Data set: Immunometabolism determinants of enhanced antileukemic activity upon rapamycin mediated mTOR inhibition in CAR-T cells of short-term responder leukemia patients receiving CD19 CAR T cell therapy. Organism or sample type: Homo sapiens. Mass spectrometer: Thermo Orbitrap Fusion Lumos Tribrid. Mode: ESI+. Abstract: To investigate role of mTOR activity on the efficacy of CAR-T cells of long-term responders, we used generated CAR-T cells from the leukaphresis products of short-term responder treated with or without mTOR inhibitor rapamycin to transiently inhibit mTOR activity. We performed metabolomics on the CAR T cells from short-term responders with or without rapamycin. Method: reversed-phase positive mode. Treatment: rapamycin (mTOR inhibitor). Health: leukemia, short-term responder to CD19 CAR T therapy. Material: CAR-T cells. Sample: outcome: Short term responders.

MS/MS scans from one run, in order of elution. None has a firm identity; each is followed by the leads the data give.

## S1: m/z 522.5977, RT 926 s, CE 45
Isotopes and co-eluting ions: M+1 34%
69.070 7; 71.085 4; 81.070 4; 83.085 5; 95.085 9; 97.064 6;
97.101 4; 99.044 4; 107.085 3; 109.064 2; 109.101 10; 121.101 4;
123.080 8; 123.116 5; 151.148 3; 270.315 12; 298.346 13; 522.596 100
Best ion formula, uncertain: C36H76N+.

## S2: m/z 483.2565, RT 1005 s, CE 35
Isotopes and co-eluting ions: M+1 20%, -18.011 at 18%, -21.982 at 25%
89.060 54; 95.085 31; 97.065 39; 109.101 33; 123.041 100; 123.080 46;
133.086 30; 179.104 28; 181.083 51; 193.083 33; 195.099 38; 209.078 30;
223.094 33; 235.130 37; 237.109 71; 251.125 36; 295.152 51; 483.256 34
Tentative formulas, best first: C23H40NaO9+, score 0.52. Top candidate: [M+Na]+ of C23H40O9. Assuming C23H40NaO9+: peaks explained: 295.152 C14H24NaO5+, 251.125 C12H20NaO4+, 237.109 C11H18NaO4+, 235.130 C12H20NaO3+, 223.094 C10H16NaO4+, 209.078 C9H14NaO4+, 195.099 C9H16NaO3+, 193.083 C9H14NaO3+, 181.083 C8H14NaO3+, 179.104 C9H16NaO2+, 133.086 C6H13O3+, 123.080 C8H11O+, 123.041 C5H8NaO2+, 109.101 C8H13+, 97.065 C6H9O+, 95.085 C7H11+, 89.060 C4H9O2+. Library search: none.

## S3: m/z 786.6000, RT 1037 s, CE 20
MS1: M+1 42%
184.073 100 <C5H15NO4P+>; 786.599 20 <C44H85NO8P+ precursor>
Best ion formula, uncertain: C44H85NO8P+. Class: Glycerophospholipids.
